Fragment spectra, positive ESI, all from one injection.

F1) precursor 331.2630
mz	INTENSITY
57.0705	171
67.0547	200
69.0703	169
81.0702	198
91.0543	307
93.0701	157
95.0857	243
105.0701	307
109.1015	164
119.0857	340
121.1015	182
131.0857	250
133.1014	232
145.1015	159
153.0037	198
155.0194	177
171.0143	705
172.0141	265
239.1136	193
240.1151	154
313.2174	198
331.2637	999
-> The ion is C22H35O2+. RT 157 s.
Peak assignments: 57.0705 C4H9+ | 67.0547 C5H7+ | 69.0703 C5H9+ | 81.0702 C6H9+ | 91.0543 C7H7+ | 93.0701 C7H9+ | 95.0857 C7H11+ | 105.0701 C8H9+ | 109.1015 C8H13+ | 119.0857 C9H11+ | 121.1015 C9H13+ | 131.0857 C10H11+ | 133.1014 C10H13+ | 145.1015 C11H13+ | 331.2637 precursor

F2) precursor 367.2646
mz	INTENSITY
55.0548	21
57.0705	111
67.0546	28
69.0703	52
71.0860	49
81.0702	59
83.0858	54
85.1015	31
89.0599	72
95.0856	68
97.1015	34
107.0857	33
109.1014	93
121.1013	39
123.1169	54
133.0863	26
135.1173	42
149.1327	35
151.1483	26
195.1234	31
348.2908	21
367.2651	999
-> Fragments with one fitting formula: 151.1483 C11H19+, 149.1327 C11H17+, 135.1173 C10H15+, 133.0863 C6H13O3+, 123.1169 C9H15+, 121.1013 C9H13+, 109.1014 C8H13+, 107.0857 C8H11+, 97.1015 C7H13+, 95.0856 C7H11+, 89.0599 C4H9O2+, 85.1015 C6H13+, 83.0858 C6H11+, 81.0702 C6H9+, 71.0860 C5H11+, 69.0703 C5H9+, 67.0546 C5H7+, 57.0705 C4H9+, 55.0548 C4H7+. RT 158 s.

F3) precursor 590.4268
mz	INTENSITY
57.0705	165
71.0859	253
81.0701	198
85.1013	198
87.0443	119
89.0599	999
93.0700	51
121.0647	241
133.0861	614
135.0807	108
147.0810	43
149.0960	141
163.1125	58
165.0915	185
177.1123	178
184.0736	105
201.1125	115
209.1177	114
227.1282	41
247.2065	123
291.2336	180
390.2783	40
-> [M+NH4]+ of C31H56O9; a weak lead is CCCCCCCCCc1ccc(OCCOCCOCCOCCOCCOCCOCCOCCO)cc1 or something close to it. Likely class: Phenol ethers. RT 159 s.
Peak assignments: 57.0705 C4H9+ | 71.0859 C5H11+ | 81.0701 C6H9+ | 85.1013 C6H13+ | 87.0443 C4H7O2+ | 93.0700 C7H9+ | 121.0647 C8H9O+ | 135.0807 C9H11O+ | 147.0810 C10H11O+ | 149.0960 C10H13O+ | 163.1125 C11H15O+ | 165.0915 C10H13O2+ | 184.0736 C9H12O4+• | 201.1125 C10H17O4+ | 209.1177 C12H17O3+ | 227.1282 C12H19O4+ | 247.2065 C17H27O+ | 291.2336 C19H31O2+
Chance of each structure for C31H56O9 [M+NH4]+: CCCCCCCCCc1ccc(OCCOCCOCCOCCOCCOCCOCCOCCO)cc1, p=42% | CCCCCCC(C)(C)c1ccc(OCCOCCOCCOCCOCCOCCOCCOCCO)cc1, p=7% | CCC(C)CCC(CC)c1ccc(OCCOCCOCCOCCOCCOCCOCCOCCO)cc1, p=3% | other, p=48%

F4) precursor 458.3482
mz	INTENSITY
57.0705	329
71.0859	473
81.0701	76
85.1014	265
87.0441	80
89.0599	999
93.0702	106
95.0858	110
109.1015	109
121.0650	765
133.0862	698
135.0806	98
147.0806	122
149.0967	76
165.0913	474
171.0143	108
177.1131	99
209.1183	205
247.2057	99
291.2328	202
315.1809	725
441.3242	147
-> [M+NH4]+ of C25H44O6; a weak lead is CCCCCCCCCc1ccc(OCCOCCOCCOCCOCCO)cc1 or something close to it. RT 159 s.
Peak assignments: 57.0705 C4H9+ | 71.0859 C5H11+ | 81.0701 C6H9+ | 85.1014 C6H13+ | 87.0441 C4H7O2+ | 93.0702 C7H9+ | 95.0858 C7H11+ | 109.1015 C8H13+ | 121.0650 C8H9O+ | 135.0806 C9H11O+ | 147.0806 C10H11O+ | 149.0967 C10H13O+ | 165.0913 C10H13O2+ | 209.1183 C12H17O3+ | 247.2057 C17H27O+ | 315.1809 C16H27O6+
Chance of each structure for C25H44O6 [M+NH4]+: CCCCCCC(C)(C)c1ccc(OCCOCCOCCOCCOCCO)cc1, p=28% | CCCCCCCCCc1ccc(OCCOCCOCCOCCOCCO)cc1, p=14% | other, p=58%

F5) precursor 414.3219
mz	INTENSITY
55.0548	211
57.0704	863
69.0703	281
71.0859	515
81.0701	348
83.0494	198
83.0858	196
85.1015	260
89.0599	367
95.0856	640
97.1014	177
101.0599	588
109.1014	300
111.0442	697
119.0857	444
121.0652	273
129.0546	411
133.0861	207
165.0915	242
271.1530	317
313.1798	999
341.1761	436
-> Best ion formula, uncertain: C23H44NO5+. RT 159 s.
Peak assignments: 55.0548 C4H7+ | 57.0704 C4H9+ | 69.0703 C5H9+ | 71.0859 C5H11+ | 81.0701 C6H9+ | 83.0494 C5H7O+ | 83.0858 C6H11+ | 85.1015 C6H13+ | 95.0856 C7H11+ | 97.1014 C7H13+ | 101.0599 C5H9O2+ | 109.1014 C8H13+ | 111.0442 C6H7O2+ | 119.0857 C9H11+ | 121.0652 C8H9O+ | 129.0546 C6H9O3+ | 165.0915 C10H13O2+

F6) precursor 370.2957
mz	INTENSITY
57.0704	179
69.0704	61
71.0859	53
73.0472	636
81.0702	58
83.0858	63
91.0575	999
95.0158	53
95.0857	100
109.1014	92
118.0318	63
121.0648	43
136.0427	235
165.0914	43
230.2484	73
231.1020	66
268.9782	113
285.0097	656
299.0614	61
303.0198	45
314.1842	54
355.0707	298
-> Reads as siloxane background ion. RT 160 s.

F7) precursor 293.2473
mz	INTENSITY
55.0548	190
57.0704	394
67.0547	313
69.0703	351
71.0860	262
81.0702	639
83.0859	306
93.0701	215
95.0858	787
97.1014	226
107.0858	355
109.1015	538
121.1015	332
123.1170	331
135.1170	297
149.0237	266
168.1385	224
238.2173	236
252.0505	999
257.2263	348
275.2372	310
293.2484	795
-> The ion is C19H33O2+. RT 160 s.
Peak assignments: 55.0548 C4H7+ | 57.0704 C4H9+ | 67.0547 C5H7+ | 69.0703 C5H9+ | 71.0860 C5H11+ | 81.0702 C6H9+ | 83.0859 C6H11+ | 93.0701 C7H9+ | 95.0858 C7H11+ | 97.1014 C7H13+ | 107.0858 C8H11+ | 109.1015 C8H13+ | 121.1015 C9H13+ | 123.1170 C9H15+ | 135.1170 C10H15+ | 257.2263 C19H29+ | 275.2372 C19H31O+ | 293.2484 precursor

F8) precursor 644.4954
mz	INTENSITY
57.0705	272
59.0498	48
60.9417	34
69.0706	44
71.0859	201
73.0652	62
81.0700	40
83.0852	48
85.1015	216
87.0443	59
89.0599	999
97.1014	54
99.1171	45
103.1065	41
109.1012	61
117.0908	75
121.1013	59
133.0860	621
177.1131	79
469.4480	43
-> [M+NH4]+ of C32H66O11; a weak lead is CCCCCCCCCCCCOCCOCCOCCOCCOCCOCCOCCOCCOCCOCCO or something close to it. RT 161 s.
Peak assignments: 57.0705 C4H9+ | 59.0498 C3H7O+ | 69.0706 C5H9+ | 71.0859 C5H11+ | 73.0652 C4H9O+ | 81.0700 C6H9+ | 83.0852 C6H11+ | 85.1015 C6H13+ | 87.0443 C4H7O2+ | 89.0599 C4H9O2+ | 97.1014 C7H13+ | 99.1171 C7H15+ | 109.1012 C8H13+ | 117.0908 C6H13O2+ | 121.1013 C9H13+ | 133.0860 C6H13O3+ | 177.1131 C8H17O4+
Chance of each structure for C32H66O11 [M+NH4]+: CCCCCCCCCCCCOCCOCCOCCOCCOCCOCCOCCOCCOCCOCCO, p=53% | other, p=47%

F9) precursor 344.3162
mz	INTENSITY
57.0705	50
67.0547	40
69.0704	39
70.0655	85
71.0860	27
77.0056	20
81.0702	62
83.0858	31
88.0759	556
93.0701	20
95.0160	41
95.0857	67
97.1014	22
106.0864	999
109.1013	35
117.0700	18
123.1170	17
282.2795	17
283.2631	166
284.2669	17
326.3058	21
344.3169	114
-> [M+H]+ of C20H41NO3; probably N,N-bis(2-hydroxyethyl)hexadecanamide, CCCCCCCCCCCCCCCC(=O)N(CCO)CCO or a near isomer. RT 161 s.
Peak assignments: 57.0705 C4H9+ | 67.0547 C5H7+ | 70.0655 C4H8N+ | 81.0702 C6H9+ | 88.0759 C4H10NO+ | 95.0857 C7H11+ | 106.0864 C4H12NO2+ | 283.2631 C18H35O2+ | 344.3169 precursor
Chance of each structure for C20H41NO3 [M+H]+: N,N-bis(2-hydroxyethyl)hexadecanamide, CCCCCCCCCCCCCCCC(=O)N(CCO)CCO, p=76% | other, p=24%

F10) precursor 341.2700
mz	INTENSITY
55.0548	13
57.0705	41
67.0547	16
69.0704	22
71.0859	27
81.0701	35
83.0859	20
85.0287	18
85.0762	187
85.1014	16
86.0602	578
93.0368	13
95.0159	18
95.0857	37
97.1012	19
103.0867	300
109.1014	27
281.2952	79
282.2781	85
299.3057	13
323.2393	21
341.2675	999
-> Fragments with one fitting formula: 103.0867 C4H11N2O+, 95.0857 C7H11+, 86.0602 C4H8NO+, 85.0762 C4H9N2+, 81.0701 C6H9+, 57.0705 C4H9+. RT 161 s.

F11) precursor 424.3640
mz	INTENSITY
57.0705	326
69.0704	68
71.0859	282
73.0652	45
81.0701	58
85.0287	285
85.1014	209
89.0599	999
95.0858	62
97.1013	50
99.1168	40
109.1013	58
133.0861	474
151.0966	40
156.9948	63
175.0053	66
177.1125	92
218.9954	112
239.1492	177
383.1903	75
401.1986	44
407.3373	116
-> [M+NH4]+ of C22H46O6; a weak lead is Laureth-5, CCCCCCCCCCCCOCCOCCOCCOCCOCCO or something close to it. RT 162 s.
Peak assignments: 57.0705 C4H9+ | 69.0704 C5H9+ | 71.0859 C5H11+ | 73.0652 C4H9O+ | 81.0701 C6H9+ | 85.0287 C4H5O2+ | 85.1014 C6H13+ | 95.0858 C7H11+ | 97.1013 C7H13+ | 109.1013 C8H13+ | 239.1492 C10H23O6+ | 407.3373 C22H47O6+
Chance of each structure for C22H46O6 [M+NH4]+: Laureth-5, CCCCCCCCCCCCOCCOCCOCCOCCOCCO, p=67% | other, p=33%

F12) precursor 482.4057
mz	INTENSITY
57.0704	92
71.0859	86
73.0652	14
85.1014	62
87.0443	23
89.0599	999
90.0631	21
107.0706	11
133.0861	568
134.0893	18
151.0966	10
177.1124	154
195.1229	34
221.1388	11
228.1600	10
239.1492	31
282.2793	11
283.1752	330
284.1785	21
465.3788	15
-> C25H56NO7+; most likely C25H52O7 as [M+NH4]+. No structure assigned. Likely class: Organooxygen compounds. RT 162 s.
Peak assignments: 57.0704 C4H9+ | 71.0859 C5H11+ | 85.1014 C6H13+ | 283.1752 C12H27O7+
Chance of each structure for C25H52O7 [M+NH4]+: CCCCCCCCCCCCCOCCOCCOCCOCCOCCOCCO, p=27% | CCCCCCCCCCCC(C)OCCOCCOCCOCCOCCOCCO (in silico), p=8% | other, p=65%

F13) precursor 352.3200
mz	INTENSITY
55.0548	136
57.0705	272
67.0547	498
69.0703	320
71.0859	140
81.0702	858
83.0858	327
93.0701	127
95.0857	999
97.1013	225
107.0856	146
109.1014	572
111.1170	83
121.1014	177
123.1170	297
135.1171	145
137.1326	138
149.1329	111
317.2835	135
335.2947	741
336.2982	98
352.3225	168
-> A weak lead: FA 22:3, C22H38O2, [M+NH4]+. RT 162 s.
Peak assignments: 55.0548 C4H7+ | 57.0705 C4H9+ | 67.0547 C5H7+ | 69.0703 C5H9+ | 71.0859 C5H11+ | 81.0702 C6H9+ | 83.0858 C6H11+ | 93.0701 C7H9+ | 95.0857 C7H11+ | 97.1013 C7H13+ | 107.0856 C8H11+ | 109.1014 C8H13+ | 111.1170 C8H15+ | 121.1014 C9H13+ | 123.1170 C9H15+ | 135.1171 C10H15+ | 137.1326 C10H17+ | 149.1329 C11H17+ | 317.2835 C22H37O+ | 335.2947 C22H39O2+ | 352.3225 precursor

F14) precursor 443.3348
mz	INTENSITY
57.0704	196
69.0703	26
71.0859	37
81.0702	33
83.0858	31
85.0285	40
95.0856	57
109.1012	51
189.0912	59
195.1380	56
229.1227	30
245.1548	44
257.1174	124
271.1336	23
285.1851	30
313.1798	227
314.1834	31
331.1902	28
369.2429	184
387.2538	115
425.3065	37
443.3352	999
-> The ion is C23H48NaO6+. Another ion of the same compound would help confirm this. RT 165 s.

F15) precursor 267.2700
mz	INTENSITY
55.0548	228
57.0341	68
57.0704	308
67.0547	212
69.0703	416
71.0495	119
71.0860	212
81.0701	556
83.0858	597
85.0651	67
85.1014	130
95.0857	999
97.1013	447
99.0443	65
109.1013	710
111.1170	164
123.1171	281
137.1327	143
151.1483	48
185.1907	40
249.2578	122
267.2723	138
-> A weak lead: FOH 18:2, C18H34O, [M+H]+. RT 167 s.
Peak assignments: 55.0548 C4H7+ | 57.0341 C3H5O+ | 57.0704 C4H9+ | 67.0547 C5H7+ | 69.0703 C5H9+ | 71.0495 C4H7O+ | 71.0860 C5H11+ | 81.0701 C6H9+ | 83.0858 C6H11+ | 85.0651 C5H9O+ | 85.1014 C6H13+ | 95.0857 C7H11+ | 97.1013 C7H13+ | 109.1013 C8H13+ | 111.1170 C8H15+ | 123.1171 C9H15+ | 137.1327 C10H17+ | 151.1483 C11H19+ | 185.1907 C12H25O+ | 249.2578 C18H33+

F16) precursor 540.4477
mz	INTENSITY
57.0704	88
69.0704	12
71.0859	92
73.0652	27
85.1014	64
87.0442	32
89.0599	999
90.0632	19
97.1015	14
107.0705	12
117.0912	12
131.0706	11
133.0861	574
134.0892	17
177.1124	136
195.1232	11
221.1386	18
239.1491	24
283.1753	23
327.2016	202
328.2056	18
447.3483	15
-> [M+NH4]+ of C28H58O8; a weak lead is CCCCCCCCCCCCCCOCCOCCOCCOCCOCCOCCOCCO or something close to it. RT 167 s.
Peak assignments: 57.0704 C4H9+ | 71.0859 C5H11+ | 85.1014 C6H13+ | 327.2016 C14H31O8+
Chance of each structure for C28H58O8 [M+NH4]+: CCCCCCCCCCCCCCOCCOCCOCCOCCOCCOCCOCCO, p=36% | other, p=64%

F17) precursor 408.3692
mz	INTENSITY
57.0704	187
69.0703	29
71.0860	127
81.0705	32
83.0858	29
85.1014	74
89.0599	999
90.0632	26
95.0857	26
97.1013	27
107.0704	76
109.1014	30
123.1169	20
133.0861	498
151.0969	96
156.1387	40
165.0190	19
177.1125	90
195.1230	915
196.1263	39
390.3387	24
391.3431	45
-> [M+NH4]+ of C22H46O5; a weak lead is 2-[2-[2-(2-tetradecoxyethoxy)ethoxy]ethoxy]ethanol, CCCCCCCCCCCCCCOCCOCCOCCOCCO or something close to it. Likely class: Organooxygen compounds. RT 167 s.
Peak assignments: 57.0704 C4H9+ | 71.0860 C5H11+ | 85.1014 C6H13+ | 107.0704 C4H11O3+ | 151.0969 C6H15O4+ | 156.1387 C9H18NO+ | 195.1230 C8H19O5+ | 391.3431 C22H47O5+
Chance of each structure for C22H46O5 [M+NH4]+: 2-[2-[2-(2-tetradecoxyethoxy)ethoxy]ethoxy]ethanol, CCCCCCCCCCCCCCOCCOCCOCCOCCO, p=37% | other, p=63%

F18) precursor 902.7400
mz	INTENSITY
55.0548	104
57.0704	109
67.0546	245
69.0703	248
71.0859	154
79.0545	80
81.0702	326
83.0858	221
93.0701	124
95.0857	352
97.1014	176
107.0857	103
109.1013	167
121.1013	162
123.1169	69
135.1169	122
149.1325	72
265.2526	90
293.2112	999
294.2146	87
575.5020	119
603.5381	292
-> Best ion formula, uncertain: C55H100NO8+. RT 168 s.
Peak assignments: 55.0548 C4H7+ | 57.0704 C4H9+ | 67.0546 C5H7+ | 69.0703 C5H9+ | 71.0859 C5H11+ | 79.0545 C6H7+ | 81.0702 C6H9+ | 83.0858 C6H11+ | 93.0701 C7H9+ | 95.0857 C7H11+ | 97.1014 C7H13+ | 107.0857 C8H11+ | 109.1013 C8H13+ | 121.1013 C9H13+ | 123.1169 C9H15+ | 135.1169 C10H15+ | 149.1325 C11H17+ | 265.2526 C18H33O+ | 293.2112 C18H29O3+ | 575.5020 C37H67O4+ | 603.5381 C39H71O4+

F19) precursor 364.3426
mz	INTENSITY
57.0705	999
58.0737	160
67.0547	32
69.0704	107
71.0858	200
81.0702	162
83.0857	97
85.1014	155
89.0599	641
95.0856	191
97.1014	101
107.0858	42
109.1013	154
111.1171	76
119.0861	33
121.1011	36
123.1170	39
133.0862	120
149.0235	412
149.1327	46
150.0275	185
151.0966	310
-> [M+NH4]+ of C20H42O4; a weak lead is 2-[2-(2-tetradecoxyethoxy)ethoxy]ethanol, CCCCCCCCCCCCCCOCCOCCOCCO or something close to it. Likely class: Organooxygen compounds. RT 168 s.
Peak assignments: 57.0705 C4H9+ | 69.0704 C5H9+ | 71.0858 C5H11+ | 81.0702 C6H9+ | 83.0857 C6H11+ | 85.1014 C6H13+ | 95.0856 C7H11+ | 97.1014 C7H13+ | 107.0858 C8H11+ | 109.1013 C8H13+ | 111.1171 C8H15+ | 149.1327 C11H17+ | 151.0966 C6H15O4+
Chance of each structure for C20H42O4 [M+NH4]+: 2-[2-(2-tetradecoxyethoxy)ethoxy]ethanol, CCCCCCCCCCCCCCOCCOCCOCCO, p=59% | other, p=41%

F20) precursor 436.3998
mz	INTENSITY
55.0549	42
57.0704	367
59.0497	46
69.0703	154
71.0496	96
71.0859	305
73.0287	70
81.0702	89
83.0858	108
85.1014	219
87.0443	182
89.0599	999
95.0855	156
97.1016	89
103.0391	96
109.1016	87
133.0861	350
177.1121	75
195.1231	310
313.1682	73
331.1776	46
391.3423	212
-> C24H54NO5+; most likely C24H50O5 as [M+NH4]+. No structure assigned. RT 169 s.
Peak assignments: 55.0549 C4H7+ | 57.0704 C4H9+ | 59.0497 C3H7O+ | 69.0703 C5H9+ | 71.0496 C4H7O+ | 71.0859 C5H11+ | 73.0287 C3H5O2+ | 81.0702 C6H9+ | 83.0858 C6H11+ | 85.1014 C6H13+ | 87.0443 C4H7O2+ | 95.0855 C7H11+ | 97.1016 C7H13+ | 103.0391 C4H7O3+ | 109.1016 C8H13+ | 195.1231 C8H19O5+ | 391.3423 C22H47O5+
Chance of each structure for C24H50O5 [M+NH4]+: 2-[2-[2-(2-hexadecoxyethoxy)ethoxy]ethoxy]ethanol, CCCCCCCCCCCCCCCCOCCOCCOCCOCCO, p=49% | other, p=51%

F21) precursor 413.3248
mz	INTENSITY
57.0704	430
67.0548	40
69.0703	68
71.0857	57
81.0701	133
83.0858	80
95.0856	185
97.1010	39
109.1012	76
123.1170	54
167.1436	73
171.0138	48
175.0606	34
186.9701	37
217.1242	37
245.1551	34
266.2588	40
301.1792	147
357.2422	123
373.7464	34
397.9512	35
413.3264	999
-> [M+Na]+ of C22H46O5; a weak lead is 2-[2-[2-(2-tetradecoxyethoxy)ethoxy]ethoxy]ethanol, CCCCCCCCCCCCCCOCCOCCOCCOCCO or something close to it. Another ion of the same compound would help confirm this. RT 169 s.
Peak assignments: 57.0704 C4H9+ | 67.0548 C5H7+ | 69.0703 C5H9+ | 71.0857 C5H11+ | 81.0701 C6H9+ | 83.0858 C6H11+ | 95.0856 C7H11+ | 97.1010 C7H13+ | 109.1012 C8H13+ | 123.1170 C9H15+ | 167.1436 C11H19O+ | 413.3264 precursor

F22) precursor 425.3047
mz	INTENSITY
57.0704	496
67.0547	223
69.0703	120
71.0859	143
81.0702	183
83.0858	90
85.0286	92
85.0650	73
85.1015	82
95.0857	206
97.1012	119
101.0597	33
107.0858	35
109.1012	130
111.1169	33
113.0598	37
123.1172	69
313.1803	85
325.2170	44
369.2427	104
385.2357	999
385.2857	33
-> Losses from the precursor: C4H8 to 369.2427. Fragments with one fitting formula: 123.1172 C9H15+, 109.1012 C8H13+, 97.1012 C7H13+, 95.0857 C7H11+, 85.1015 C6H13+, 85.0650 C5H9O+, 85.0286 C4H5O2+, 83.0858 C6H11+, 81.0702 C6H9+, 71.0859 C5H11+, 69.0703 C5H9+, 67.0547 C5H7+, 57.0704 C4H9+. RT 169 s.

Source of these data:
MS platform: Q Exactive
Run type: blank
Study: ABX 3D Mouse Plates 22-28
